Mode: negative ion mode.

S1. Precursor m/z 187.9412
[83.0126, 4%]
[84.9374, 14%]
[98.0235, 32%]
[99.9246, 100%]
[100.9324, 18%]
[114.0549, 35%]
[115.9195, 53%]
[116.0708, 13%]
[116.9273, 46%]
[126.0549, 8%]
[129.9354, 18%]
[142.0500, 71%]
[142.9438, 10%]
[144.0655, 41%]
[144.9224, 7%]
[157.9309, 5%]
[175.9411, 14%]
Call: Likely inorganic or metal-containing ion. (p = 0.80). Observed at 487 s. Collision energy 30.

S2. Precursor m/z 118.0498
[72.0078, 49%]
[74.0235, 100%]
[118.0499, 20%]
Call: Best structure, with high confidence: threonine, CC(O)C(N)C(=O)O (C4H9NO3, [M-H]-). Class: Carboxylic acids and derivatives. (p = 0.93). Observed at 487 s. Collision energy 30.
Possible structures for C4H9NO3 [M-H]- (probability): threonine, CC(O)C(N)C(=O)O, p=93%; something else, p=7%
Peaks: 72.0078: C2H2NO2- loss of C2H6O; 74.0235: C2H4NO2- glycinate; 118.0499: C4H8NO3- (precursor)

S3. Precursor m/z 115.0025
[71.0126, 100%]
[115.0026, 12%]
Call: Likely formula C4H4O4 ([M-H]-, ion C4H3O4-). A better scan would help confirm this. (p = 0.84). Observed at 487 s. Collision energy 30.
Possible structures for C4H4O4 [M-H]- (probability): Fumaric acid, O=C(O)C=CC(=O)O, p=33%; 3-hydroxy-4-oxobut-2-enoic acid, O=CC(O)=CC(=O)O, p=3%; something else, p=64%
Peaks: 71.0126: C3H3O2- loss of CO2; 115.0026: C4H3O4- (precursor)

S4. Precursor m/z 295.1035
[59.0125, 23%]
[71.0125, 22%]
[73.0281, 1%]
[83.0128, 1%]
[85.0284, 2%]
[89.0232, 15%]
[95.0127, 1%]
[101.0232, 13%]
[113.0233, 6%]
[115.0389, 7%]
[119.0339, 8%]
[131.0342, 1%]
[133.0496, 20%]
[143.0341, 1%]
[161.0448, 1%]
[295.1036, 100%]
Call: Losses from the precursor: C6H10O5 to 133.0496, C6H12O6 to 115.0389. Low-mass fragments fit 115.0389 C5H7O3-, 113.0233 C5H5O3-, 101.0232 C4H5O3-, 89.0232 C3H5O3-, 73.0281 C3H5O2-, 71.0125 C3H3O2-, 59.0125 C2H3O2-. Often a marker: 113.0233 (hexuronic acid or hexose fragment), 89.0232 (lactate); isomers are possible. Formula candidates: C12H15N4O5- (score 0.11, explains 98%). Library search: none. Observed at 488 s. Collision energy 30.

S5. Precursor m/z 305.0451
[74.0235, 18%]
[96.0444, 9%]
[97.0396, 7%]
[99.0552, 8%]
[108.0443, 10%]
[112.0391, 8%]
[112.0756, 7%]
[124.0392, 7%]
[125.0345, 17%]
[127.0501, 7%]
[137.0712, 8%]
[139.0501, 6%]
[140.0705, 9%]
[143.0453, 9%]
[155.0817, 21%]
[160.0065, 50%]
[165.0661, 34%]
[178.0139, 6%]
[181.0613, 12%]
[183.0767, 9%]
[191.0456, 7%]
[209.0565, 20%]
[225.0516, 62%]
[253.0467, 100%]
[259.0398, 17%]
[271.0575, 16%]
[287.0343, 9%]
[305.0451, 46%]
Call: Tentative composition C10H13N2O7S-. Observed at 488 s. Collision energy 30.

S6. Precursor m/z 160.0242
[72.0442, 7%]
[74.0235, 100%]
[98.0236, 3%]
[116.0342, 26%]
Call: Likely formula C5H7NO5 ([M-H]-, ion C5H6NO5-). Class: Carboxylic acids and derivatives. (p = 0.85). Observed at 489 s. Collision energy 30.
Possible structures for C5H7NO5 [M-H]- (probability): 2-acetamidopropanedioic acid, CC(=O)NC(C(=O)O)C(=O)O, p=15%; 3-(carboxymethylamino)-3-oxopropanoic acid, O=C(O)CNC(=O)CC(=O)O, p=7%; something else, p=78%
Peaks: 72.0442: C3H6NO- loss of C2O4; 74.0235: C2H4NO2- loss of C3H2O3; 116.0342: C4H6NO3- loss of CO2

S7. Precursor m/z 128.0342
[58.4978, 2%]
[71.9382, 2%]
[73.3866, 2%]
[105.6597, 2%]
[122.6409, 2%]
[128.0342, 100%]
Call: Composition C5H6NO3-; not identified further. A better scan would help confirm this. Observed at 490 s. Collision energy 30.

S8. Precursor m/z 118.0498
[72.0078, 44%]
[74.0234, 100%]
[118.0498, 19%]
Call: Likely formula C4H9NO3 ([M-H]-, ion C4H8NO3-). A better scan would help confirm this. (p = 0.84). Observed at 490 s. Collision energy 30.
Possible structures for C4H9NO3 [M-H]- (probability): threonine, CC(O)C(N)C(=O)O, p=11%; O-methylserine, COCC(N)C(=O)O, p=3%; something else, p=86%
Peaks: 72.0078: C2H2NO2- loss of C2H6O; 74.0234: C2H4NO2- loss of C2H4O; 118.0498: C4H8NO3- (precursor)

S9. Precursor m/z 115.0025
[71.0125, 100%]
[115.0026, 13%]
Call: Likely formula C4H4O4 ([M-H]-, ion C4H3O4-). A better scan would help confirm this. (p = 0.85). Observed at 491 s. Collision energy 30.
Possible structures for C4H4O4 [M-H]- (probability): Fumaric acid, O=C(O)C=CC(=O)O, p=33%; 3-hydroxy-4-oxobut-2-enoic acid, O=CC(O)=CC(=O)O, p=3%; something else, p=64%
Peaks: 71.0125: C3H3O2- loss of CO2; 115.0026: C4H3O4- (precursor)

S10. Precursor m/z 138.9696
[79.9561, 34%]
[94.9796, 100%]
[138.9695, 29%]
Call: [M-H]- of C2H4O5S, probably Sulfoacetic acid, O=C(O)CS(=O)(=O)O. Class: Organic sulfonic acids and derivatives. (p = 0.80). Observed at 491 s. Collision energy 30.
Possible structures for C2H4O5S [M-H]- (probability): Sulfoacetic acid, O=C(O)CS(=O)(=O)O, p=80%; something else, p=20%
Peaks: 94.9796: CH3O3S- loss of CO2; 138.9695: C2H3O5S- (precursor)

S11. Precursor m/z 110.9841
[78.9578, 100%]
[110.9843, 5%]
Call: [M-H]- of CH5O4P; best candidate, uncertain: Methyl dihydrogen phosphate, COP(=O)(O)O. A better scan would help confirm this. (p = 0.69). Observed at 491 s. Collision energy 30.
Possible structures for CH5O4P [M-H]- (probability): Methyl dihydrogen phosphate, COP(=O)(O)O, p=69%; something else, p=31%
Peaks: 78.9578: O3P- loss of CH4O; 110.9843: CH4O4P- (precursor)

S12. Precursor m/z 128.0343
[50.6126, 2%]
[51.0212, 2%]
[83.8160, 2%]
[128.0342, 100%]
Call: Composition C5H6NO3-; not identified further. A better scan would help confirm this. Observed at 493 s. Collision energy 30.

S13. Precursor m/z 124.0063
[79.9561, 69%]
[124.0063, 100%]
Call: [M-H]- of C2H7NO3S, probably Taurine, NCCS(=O)(=O)O. (p = 0.71). Observed at 494 s. Collision energy 30.
Possible structures for C2H7NO3S [M-H]- (probability): Taurine, NCCS(=O)(=O)O, p=71%; something else, p=29%

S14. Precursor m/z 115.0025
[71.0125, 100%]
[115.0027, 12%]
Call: Likely formula C4H4O4 ([M-H]-, ion C4H3O4-). A better scan would help confirm this. (p = 0.86). Observed at 494 s. Collision energy 30.
Possible structures for C4H4O4 [M-H]- (probability): Fumaric acid, O=C(O)C=CC(=O)O, p=31%; 3-hydroxy-4-oxobut-2-enoic acid, O=CC(O)=CC(=O)O, p=3%; 2-methyl-3-oxooxirane-2-carboxylic acid, CC1(C(=O)O)OC1=O, p=3%; something else, p=63%
Peaks: 71.0125: C3H3O2- loss of CO2; 115.0027: C4H3O4- (precursor)

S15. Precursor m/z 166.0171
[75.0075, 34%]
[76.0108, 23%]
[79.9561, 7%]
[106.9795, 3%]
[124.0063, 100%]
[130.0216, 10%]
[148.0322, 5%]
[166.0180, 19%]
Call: [M-H]- of C4H9NO4S, probably N-Acetyltaurine, CC(=O)NCCS(=O)(=O)O. Class: Organic sulfonic acids and derivatives. (p = 0.78) The spectrum may be mixed. Observed at 494 s. Collision energy 30.
Possible structures for C4H9NO4S [M-H]- (probability): N-Acetyltaurine, CC(=O)NCCS(=O)(=O)O, p=78%; something else, p=22%
Peaks: 75.0075: C2H3O3- loss of C2H5NOS; 124.0063: C2H6NO3S- taurine; 166.0180: C4H8NO4S- (precursor)

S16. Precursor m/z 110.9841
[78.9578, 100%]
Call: [M-H]- of CH5O4P; best candidate, uncertain: Methyl dihydrogen phosphate, COP(=O)(O)O. A better scan would help confirm this. (p = 0.69). Observed at 495 s. Collision energy 30.
Possible structures for CH5O4P [M-H]- (probability): Methyl dihydrogen phosphate, COP(=O)(O)O, p=69%; something else, p=31%
Peaks: 78.9578: O3P- loss of CH4O

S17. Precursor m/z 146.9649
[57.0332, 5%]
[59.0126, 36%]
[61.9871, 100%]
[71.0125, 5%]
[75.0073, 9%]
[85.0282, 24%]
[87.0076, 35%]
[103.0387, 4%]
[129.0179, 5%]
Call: Formula: undetermined. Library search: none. The spectrum may be mixed. Observed at 495 s. Collision energy 30.

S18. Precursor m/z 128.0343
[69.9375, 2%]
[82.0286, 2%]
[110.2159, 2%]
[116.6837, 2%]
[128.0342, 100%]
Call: Composition C5H6NO3-; not identified further. A better scan would help confirm this. Observed at 497 s. Collision energy 30.

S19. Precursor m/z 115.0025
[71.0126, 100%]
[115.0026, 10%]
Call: Likely formula C4H4O4 ([M-H]-, ion C4H3O4-). A better scan would help confirm this. (p = 0.78). Observed at 498 s. Collision energy 30.
Possible structures for C4H4O4 [M-H]- (probability): Fumaric acid, O=C(O)C=CC(=O)O, p=33%; 3-hydroxy-4-oxobut-2-enoic acid, O=CC(O)=CC(=O)O, p=3%; something else, p=64%
Peaks: 71.0126: C3H3O2- loss of CO2; 115.0026: C4H3O4- (precursor)

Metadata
Species: Arabidopsis thaliana
Mass spectrometer: Thermo Q Exactive HF hybrid Orbitrap
Preparation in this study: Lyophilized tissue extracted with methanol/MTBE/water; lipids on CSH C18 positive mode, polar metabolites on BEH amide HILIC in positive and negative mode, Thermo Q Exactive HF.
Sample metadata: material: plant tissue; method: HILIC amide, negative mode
Dataset: Arabidopsis Nit1 knockout metabolomics
